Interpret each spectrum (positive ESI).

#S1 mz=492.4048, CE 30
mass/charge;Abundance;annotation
92.105;24.6;
102.128;100.0;C6H16N+
177.955;7.3;
186.167;7.3;
247.855;6.4;
What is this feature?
Best ion formula, uncertain: C30H54NO4+. Confidence 0.71. Eluted at 2.4 min.

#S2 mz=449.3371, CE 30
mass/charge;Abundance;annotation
59.061;100.0;C2H7N2+
What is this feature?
Best ion formula, uncertain: C26H45N2O4+. Confidence 0.62. Eluted at 2.5 min.
Structure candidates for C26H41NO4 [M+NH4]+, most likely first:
0.14 CC(CCC(=O)NCC(=O)O)C1CCC2C3CC=C4CC(O)CCC4(C)C3CCC12C
0.86 not listed

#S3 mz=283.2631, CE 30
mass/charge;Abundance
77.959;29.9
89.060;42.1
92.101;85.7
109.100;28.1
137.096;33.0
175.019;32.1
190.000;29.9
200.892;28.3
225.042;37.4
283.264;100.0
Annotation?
Best ion formula, uncertain: C18H35O2+. This scan alone may not settle the call. Much of the strong signal is not assigned to this ion. The spectrum may be mixed. Eluted at 2.2 min.

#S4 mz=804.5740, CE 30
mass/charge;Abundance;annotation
92.104;30.6;
184.073;100.0;C5H15NO4P+
299.237;11.5;C21H31O+
527.586;10.1;
Best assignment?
Best ion formula, uncertain: C43H83NO10P+. Confidence 0.83. Eluted at 2.3 min.
Structure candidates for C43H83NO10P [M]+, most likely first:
0.26 C=CC(=O)OCCCCCCCCCCCCCCCC(=O)OC(COC(=O)CCCCCCCCCCCCCCC)COP(=O)(O)OCC[N+](C)(C)C
0.74 not listed

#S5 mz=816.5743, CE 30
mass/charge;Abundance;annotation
86.097;7.9;C5H12N+
184.073;100.0;C5H15NO4P+
What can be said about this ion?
C44H83NO10P+; most likely C44H82NO10P as [M+H]+. No structure assigned. Confidence 0.74. Eluted at 2.3 min.
Structure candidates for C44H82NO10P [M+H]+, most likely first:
0.12 CCCCCCCCCCCCCCCCOCC(COP(=O)([O-])OCC[N+](C)(C)C)OC(=O)CCCC=CCC1C2CC(OO2)C1C=CC(O)CCCCC
0.88 not listed

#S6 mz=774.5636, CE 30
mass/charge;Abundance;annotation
69.880;5.7;
70.975;5.0;
75.951;5.6;
86.097;12.6;C5H12N+
92.104;14.6;
184.073;100.0;C5H15NO4P+
559.701;6.6;
570.094;6.5;
Which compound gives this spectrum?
C42H81NO9P+; most likely C42H80NO9P as [M+H]+. No structure assigned. This scan alone may not settle the call. Confidence 0.76. Eluted at 2.4 min.

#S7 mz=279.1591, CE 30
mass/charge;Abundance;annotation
57.071;5.2;C4H9+
71.086;5.9;C5H11+
149.023;100.0;C8H5O3+
167.034;4.2;C8H7O4+
Which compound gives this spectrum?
Tentatively MEHP, CCCCC(CC)COC(=O)c1ccccc1C(=O)O (C16H22O4, [M+H]+). Confidence 0.58. Eluted at 2.4 min.
Structure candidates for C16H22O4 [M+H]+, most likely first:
0.58 MEHP, CCCCC(CC)COC(=O)c1ccccc1C(=O)O
0.04 Octyl hydrogen phthalate, CCCCCCCCOC(=O)c1ccccc1C(=O)O
0.38 not listed

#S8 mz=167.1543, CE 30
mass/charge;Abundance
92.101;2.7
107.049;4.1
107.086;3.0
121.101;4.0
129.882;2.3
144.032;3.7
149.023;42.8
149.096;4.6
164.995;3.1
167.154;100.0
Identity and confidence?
Best ion formula, uncertain: C10H19N2+. The call may need more than this one scan. Eluted at 2.3 min.

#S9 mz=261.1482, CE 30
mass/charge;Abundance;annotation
57.071;14.1;C4H9+
71.086;16.9;C5H11+
149.023;100.0;C8H5O3+
Identity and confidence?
Tentatively MEHP, CCCCC(CC)COC(=O)c1ccccc1C(=O)O (C16H22O4, [M+H-H2O]+). Confidence 0.65. Eluted at 2.4 min.
Structure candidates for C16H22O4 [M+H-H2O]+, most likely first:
0.65 MEHP, CCCCC(CC)COC(=O)c1ccccc1C(=O)O
0.09 Octyl hydrogen phthalate, CCCCCCCCOC(=O)c1ccccc1C(=O)O
0.26 not listed

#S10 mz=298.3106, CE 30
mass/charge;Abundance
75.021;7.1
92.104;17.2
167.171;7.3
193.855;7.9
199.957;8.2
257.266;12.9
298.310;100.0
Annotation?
Best ion formula, uncertain: C19H40NO+. Eluted at 2.3 min.

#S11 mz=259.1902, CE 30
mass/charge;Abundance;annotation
57.071;33.1;C4H9+
71.086;23.2;C5H11+
83.050;10.1;C5H7O+
101.060;75.4;C5H9O2+
111.044;68.8;C6H7O2+
129.055;100.0;C6H9O3+
147.065;36.6;C6H11O4+
167.059;7.9;
175.985;10.8;
203.107;13.5;
What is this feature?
Likely Mono(2-ethylhexyl) adipate, CCCCC(CC)COC(=O)CCCCC(=O)O or a close isomer (C14H26O4, [M+H]+). Class: Fatty Acyls. Confidence 0.82. Eluted at 2.5 min.
Structure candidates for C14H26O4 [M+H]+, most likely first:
0.40 Mono(2-ethylhexyl) adipate, CCCCC(CC)COC(=O)CCCCC(=O)O
0.04 Diisobutyl adipate, CC(C)COC(=O)CCCCC(=O)OCC(C)C
0.56 not listed

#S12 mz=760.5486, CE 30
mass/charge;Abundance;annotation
85.076;12.9;
92.101;20.3;
110.849;14.3;
184.073;100.0;C5H15NO4P+
284.726;16.3;
400.021;15.9;
Best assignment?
Best ion formula, uncertain: C41H79NO9P+. Eluted at 2.3 min.

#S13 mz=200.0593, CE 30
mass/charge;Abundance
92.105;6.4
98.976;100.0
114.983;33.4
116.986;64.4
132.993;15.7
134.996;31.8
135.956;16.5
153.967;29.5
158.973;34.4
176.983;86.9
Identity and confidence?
Reads as calcium adduct ion (CaC8H13N2Na+). Confidence 0.72. The spectrum may be mixed. Eluted at 2.5 min.

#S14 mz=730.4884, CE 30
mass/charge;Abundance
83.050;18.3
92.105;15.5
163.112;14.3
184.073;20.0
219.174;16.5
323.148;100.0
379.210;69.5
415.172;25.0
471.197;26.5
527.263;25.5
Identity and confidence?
Best ion formula, uncertain: C42H68NO9+. The call may need more than this one scan. Eluted at 2.2 min.

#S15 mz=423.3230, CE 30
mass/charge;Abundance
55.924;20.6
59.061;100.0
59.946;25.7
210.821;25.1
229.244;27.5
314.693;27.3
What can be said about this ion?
The ion is C27H44NaO2+. This ion alone may not settle the call. Much of the strong signal is not assigned to this ion. Eluted at 2.4 min.

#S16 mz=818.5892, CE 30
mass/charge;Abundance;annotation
86.097;6.6;C5H12N+
184.073;100.0;C5H15NO4P+
Best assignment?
A weak lead: PC 36:2;O2, C44H84NO10P, [M+H]+. Confidence 0.67. Eluted at 2.5 min.

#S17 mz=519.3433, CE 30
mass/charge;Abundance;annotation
59.061;100.0;C2H7N2+
121.003;9.1;
131.150;7.7;
459.418;8.7;
Identity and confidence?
Best ion formula, uncertain: C29H47N2O6+. This ion alone may not settle the call. Confidence 0.69. Eluted at 2.3 min.

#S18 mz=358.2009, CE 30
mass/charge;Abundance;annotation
92.103;18.2;
109.857;4.3;
135.080;12.0;C9H11O+
161.096;14.1;
191.107;100.0;C12H15O2+ from *C(C)(C)c1ccc(OCC2CO2)cc1
285.229;4.9;
298.310;15.3;
323.168;4.0;
358.201;10.9;C21H28NO4+ precursor
Which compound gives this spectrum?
Likely Bisphenol A diglycidyl ether, CC(C)(c1ccc(OCC2CO2)cc1)c1ccc(OCC2CO2)cc1 (C21H24O4, [M+NH4]+). This scan alone may not settle the call. Confidence 0.84. Eluted at 2.5 min.
Structure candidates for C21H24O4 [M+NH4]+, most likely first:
0.84 Bisphenol A diglycidyl ether, CC(C)(c1ccc(OCC2CO2)cc1)c1ccc(OCC2CO2)cc1
0.16 not listed

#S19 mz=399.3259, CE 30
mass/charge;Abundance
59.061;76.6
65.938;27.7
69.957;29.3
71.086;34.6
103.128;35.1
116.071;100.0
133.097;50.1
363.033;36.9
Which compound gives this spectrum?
The ion is C27H43O2+. This scan alone may not settle the call. Much of the strong signal is not assigned to this ion. The spectrum may be mixed. Eluted at 2.2 min.

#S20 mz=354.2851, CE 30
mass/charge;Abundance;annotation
59.050;14.3;C3H7O+
65.023;5.3;CH5O3+
92.101;13.8;
92.106;11.8;
101.097;5.9;C6H13O+
103.076;100.0;C5H11O2+
135.040;5.1;
266.723;5.7;
311.778;5.9;
323.179;6.0;
What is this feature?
Best ion formula, uncertain: C17H40NO6+. Confidence 0.71. Eluted at 2.3 min.
Structure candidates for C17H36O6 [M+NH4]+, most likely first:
0.11 CCCCCCOCCOCCOCCOCCOCCOC
0.03 1,7-bis[2-(2-methoxyethoxy)ethoxy]heptane, COCCOCCOCCCCCCCOCCOCCOC
0.86 not listed

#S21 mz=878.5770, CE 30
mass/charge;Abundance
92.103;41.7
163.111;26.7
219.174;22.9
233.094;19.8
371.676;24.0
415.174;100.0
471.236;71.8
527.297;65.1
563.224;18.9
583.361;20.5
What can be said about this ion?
Best ion formula, uncertain: C52H80NO10+. This scan alone may not settle the call. Eluted at 2.4 min.

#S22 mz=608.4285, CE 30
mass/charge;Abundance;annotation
55.905;5.4;
184.073;100.0;C5H15NO4P+
191.060;6.5;
303.204;8.8;
449.933;7.2;
478.018;7.6;
495.544;7.4;
What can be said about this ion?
Probably PC 23:0, C31H62NO8P, as [M+H]+. Confidence 0.82. Eluted at 2.3 min.

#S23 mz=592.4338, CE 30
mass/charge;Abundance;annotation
92.099;9.7;
92.104;37.4;
121.034;8.5;
184.074;100.0;C5H15NO4P+
217.005;8.5;
356.293;10.1;
What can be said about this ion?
Probably PC O-23:1, C31H62NO7P, as [M+H]+. Confidence 0.74. Eluted at 2.3 min.

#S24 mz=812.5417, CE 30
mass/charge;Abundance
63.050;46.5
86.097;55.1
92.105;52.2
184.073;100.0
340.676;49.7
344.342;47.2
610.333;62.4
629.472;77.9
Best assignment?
The ion is C44H79NO10P+. This scan alone may not settle the call. Eluted at 2.3 min.

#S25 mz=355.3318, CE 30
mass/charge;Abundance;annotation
57.071;4.9;C4H9+
71.061;100.0;C3H7N2+
71.086;6.0;C5H11+
72.045;48.6;C3H6NO+
89.071;59.2;C3H9N2O+
92.101;4.7;
310.310;32.6;
Annotation?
C21H43N2O2+; most likely C21H42N2O2 as [M+H]+. No structure assigned. Confidence 0.79. Eluted at 2.2 min.

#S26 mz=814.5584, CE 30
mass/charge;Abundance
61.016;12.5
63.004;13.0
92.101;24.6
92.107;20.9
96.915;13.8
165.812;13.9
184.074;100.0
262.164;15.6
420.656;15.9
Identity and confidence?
Best ion formula, uncertain: C44H81NO10P+. Eluted at 2.2 min.

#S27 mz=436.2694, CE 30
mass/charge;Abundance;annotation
59.061;5.5;
92.100;8.2;
92.105;7.3;
135.080;32.7;C9H11O+
209.117;100.0;C12H17O3+
371.224;4.2;
Identity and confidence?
Likely CC(C)OCC(O)COc1ccc(C(C)(C)c2ccc(OCC(O)CO)cc2)cc1 (C24H34O6, [M+NH4]+). Confidence 0.76. Eluted at 2.4 min.
Structure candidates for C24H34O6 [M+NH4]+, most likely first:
0.76 CC(C)OCC(O)COc1ccc(C(C)(C)c2ccc(OCC(O)CO)cc2)cc1
0.24 not listed

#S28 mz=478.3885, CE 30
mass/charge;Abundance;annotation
88.113;100.0;C5H14N+
135.080;6.7;C9H11O+
209.117;17.1;C12H17O3+
Identity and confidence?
Best ion formula, uncertain: C29H52NO4+. Confidence 0.90. Eluted at 2.4 min.

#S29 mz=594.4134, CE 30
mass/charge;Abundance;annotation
57.071;14.4;C4H9+
71.086;15.7;C5H11+
92.104;22.4;
98.894;11.3;
184.073;100.0;C5H15NO4P+
346.994;15.1;
347.046;12.6;
382.958;11.3;
477.452;12.6;
491.259;12.6;
Which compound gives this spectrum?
Probably PC 22:0, C30H60NO8P, as [M+H]+. Confidence 0.74. Eluted at 2.2 min.

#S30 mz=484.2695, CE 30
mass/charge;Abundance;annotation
59.061;19.2;
91.055;22.1;C7H7+
92.102;15.5;
95.896;12.9;
135.080;72.7;C9H11O+
209.117;100.0;C12H17O3+
262.709;11.2;
333.911;11.1;
384.765;10.9;
441.453;10.9;
Best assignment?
Best ion formula, uncertain: C28H38NO6+. This ion alone may not settle the call. Confidence 0.84. Eluted at 2.3 min.

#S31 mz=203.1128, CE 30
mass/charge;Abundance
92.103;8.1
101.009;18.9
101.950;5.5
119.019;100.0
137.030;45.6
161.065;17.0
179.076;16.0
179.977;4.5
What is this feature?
Reads as magnesium adduct ion (MgC8H19O4+). Confidence 0.80. Eluted at 2.4 min.

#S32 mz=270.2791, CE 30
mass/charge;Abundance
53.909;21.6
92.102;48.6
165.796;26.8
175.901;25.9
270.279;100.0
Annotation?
Best ion formula, uncertain: C17H36NO+. Eluted at 2.3 min.

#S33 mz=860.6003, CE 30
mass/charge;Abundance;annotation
92.105;10.7;
124.999;8.0;C2H6O4P+
184.073;100.0;C5H15NO4P+
236.004;8.3;
343.139;9.7;C16H23O8+
368.418;8.0;
Annotation?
C46H87NO11P+; most likely C46H86NO11P as [M+H]+. No structure assigned. Confidence 0.80. Eluted at 2.4 min.
Structure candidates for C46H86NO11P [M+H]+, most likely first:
0.20 CCCCCCCCCCCCCCCCCC(=O)OCC(COP(=O)([O-])OCC[N+](C)(C)C)OC(=O)CCCC=CCC1C(O)CC(O)C1C=CC(O)CCCCC
0.03 CCC=CCC(O)C=CC1OC(O)CC(O)C1CC=CCCCC(=O)OC(COCCCCCCCCCCCCCCCCCC)COP(=O)([O-])OCC[N+](C)(C)C
0.77 not listed

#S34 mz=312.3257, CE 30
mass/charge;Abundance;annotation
60.045;11.0;C2H6NO+
73.002;4.4;
83.963;3.8;
312.326;100.0;C20H42NO+ precursor
Annotation?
Best ion formula, uncertain: C20H42NO+. Confidence 0.73. Eluted at 2.5 min.
Structure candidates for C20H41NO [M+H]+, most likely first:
0.14 N-octadecylacetamide, CCCCCCCCCCCCCCCCCCNC(C)=O
0.86 not listed

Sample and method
Sample origin: Homo sapiens
MS platform: Thermo Q Exactive Orbitrap
Study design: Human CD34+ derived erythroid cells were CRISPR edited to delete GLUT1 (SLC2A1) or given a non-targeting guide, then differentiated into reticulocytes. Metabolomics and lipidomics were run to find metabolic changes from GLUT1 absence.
Material: cultured CD34+-derived reticulocytes
Method: lipidomics, positive mode
Extract: MeOH:MeCN:H2O (5:3:2)
Title: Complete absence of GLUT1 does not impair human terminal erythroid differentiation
